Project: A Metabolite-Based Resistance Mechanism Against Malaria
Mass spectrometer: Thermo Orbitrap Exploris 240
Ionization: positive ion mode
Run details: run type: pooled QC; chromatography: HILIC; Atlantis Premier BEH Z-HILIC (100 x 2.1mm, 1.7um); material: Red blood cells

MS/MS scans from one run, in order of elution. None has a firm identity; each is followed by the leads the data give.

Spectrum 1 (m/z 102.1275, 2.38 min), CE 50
strong (>30%): 102.128 [precursor]
medium (5-30%): 41.806 50.281 58.065 [C3H8N+] 74.097 [C4H12N+]
Annotation: Likely formula C6H15N ([M+H]+, ion C6H16N+). Likely class: Organonitrogen compounds.
Possible structures for C6H15N [M+H]+ (probability): 45% Triethylamine, CCN(CC)CC; 55% something else

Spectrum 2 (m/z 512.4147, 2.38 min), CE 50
strong (>30%): 72.003 89.060 [C4H9O2+] 230.116 257.636
Annotation: Best ion formula, uncertain: C26H58NO8+.
Possible structures for C26H54O8 [M+NH4]+ (probability): 15% Dodecylheptaglycol, CCCCCCCCCCCCOCCOCCOCCOCCOCCOCCOCCO; 85% something else

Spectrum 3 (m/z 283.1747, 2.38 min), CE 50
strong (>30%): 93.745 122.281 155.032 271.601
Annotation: Best ion formula, uncertain: C12H27O7+. This scan alone may not settle the call. Some main peaks are unassigned, so the spectrum may be mixed.

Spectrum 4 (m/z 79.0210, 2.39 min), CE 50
strong (>30%): 79.021 [precursor]
medium (5-30%): 61.011 [C2H5S+] 63.998
weak (<5%): 42.034 62.018 62.990 [CH3OS+]
Annotation: Likely Dimethyl sulfoxide, C[S+](C)[O-] (C2H6OS, [M+H]+).
Possible structures for C2H6OS [M+H]+ (probability): 89% Dimethyl sulfoxide, C[S+](C)[O-]; 11% something else

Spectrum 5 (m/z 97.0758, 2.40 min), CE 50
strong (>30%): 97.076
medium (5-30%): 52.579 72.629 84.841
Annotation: The ion is C5H9N2+. This scan alone may not settle the call.

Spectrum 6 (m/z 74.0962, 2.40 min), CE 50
strong (>30%): 74.096 [precursor]
medium (5-30%): 46.065 [C2H8N+]
weak (<5%): 57.070 [C4H9+]
Annotation: The ion is C4H12N+. Likely class: Organonitrogen compounds. Possibly formed in the source.

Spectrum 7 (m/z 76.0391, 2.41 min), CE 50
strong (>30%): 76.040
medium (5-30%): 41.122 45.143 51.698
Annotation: Best ion formula, uncertain: C2H6NO2+. This scan alone may not settle the call.

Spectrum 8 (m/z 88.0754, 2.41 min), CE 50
strong (>30%): 70.065 [C4H8N+] 88.076 [precursor]
medium (5-30%): 45.380 47.005 48.653
Annotation: The ion is C4H10NO+. This scan alone may not settle the call.
Possible structures for C4H9NO [M+H]+ (probability): 22% 2-(1-Aziridinyl)ethanol, OCCN1CC1; 5% 3-aminobut-3-en-2-ol, C=C(N)C(C)O; 4% (1-methylaziridin-2-yl)methanol, CN1CC1CO; 69% something else

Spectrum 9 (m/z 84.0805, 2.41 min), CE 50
strong (>30%): 42.034 [C2H4N+]
medium (5-30%): 55.221
Annotation: Likely formula C5H9N ([M+H]+, ion C5H10N+). This scan alone may not settle the call.
Possible structures for C5H9N [M+H]+ (probability): 14% Pentanenitrile, CCCCC#N; 6% Isovaleronitrile, CC(C)CC#N; 80% something else

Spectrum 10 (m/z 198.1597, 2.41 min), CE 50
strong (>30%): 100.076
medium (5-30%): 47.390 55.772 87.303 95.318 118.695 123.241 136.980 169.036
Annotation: Best ion formula, uncertain: C10H20N3O+. Some main peaks are unassigned, so the spectrum may be mixed.

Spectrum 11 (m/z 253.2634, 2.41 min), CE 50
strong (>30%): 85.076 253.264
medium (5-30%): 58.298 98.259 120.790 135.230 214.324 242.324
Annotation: Best ion formula, uncertain: C16H33N2+. This scan alone may not settle the call.

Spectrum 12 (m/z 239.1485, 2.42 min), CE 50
strong (>30%): 89.060 [C4H9O2+] 133.086 [C6H13O3+]
medium (5-30%): 88.946 108.991 220.239
Annotation: Tentatively pentaethylene glycol, OCCOCCOCCOCCOCCO (C10H22O6, [M+H]+).
Possible structures for C10H22O6 [M+H]+ (probability): 52% pentaethylene glycol, OCCOCCOCCOCCOCCO; 48% something else

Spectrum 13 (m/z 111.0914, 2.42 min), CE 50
strong (>30%): 111.092 [precursor]
medium (5-30%): 70.065 [C4H8N+]
weak (<5%): 43.125 62.444 100.965
Annotation: The ion is C6H11N2+. This scan alone may not settle the call.

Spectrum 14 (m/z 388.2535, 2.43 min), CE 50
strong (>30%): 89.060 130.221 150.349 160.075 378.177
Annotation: Best ion formula, uncertain: C16H38NO9+. Some main peaks are unassigned, so the spectrum may be mixed.

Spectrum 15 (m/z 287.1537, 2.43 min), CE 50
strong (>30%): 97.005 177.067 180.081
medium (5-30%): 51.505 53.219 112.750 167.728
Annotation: Best ion formula, uncertain: C20H19N2+. This scan alone may not settle the call. Some main peaks are unassigned, so the spectrum may be mixed. The spectrum may be mixed.

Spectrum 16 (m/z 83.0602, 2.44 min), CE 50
strong (>30%): 42.034 [C2H4N+]
medium (5-30%): 83.060 [precursor]
weak (<5%): 44.574 67.921
Annotation: The ion is C4H7N2+. This scan alone may not settle the call.
